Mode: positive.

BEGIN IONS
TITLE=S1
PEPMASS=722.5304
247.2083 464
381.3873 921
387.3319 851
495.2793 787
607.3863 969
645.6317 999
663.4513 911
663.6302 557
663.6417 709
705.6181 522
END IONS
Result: Not annotated. Elutes at 12.3 min.

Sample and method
Source given for the study: unidentified soil organisms
MS platform: TripleTOF 5600
Method: positive mode, TripleTOF 5600
Material: soil
Project: Nitrogen deposition soil samples
MassIVE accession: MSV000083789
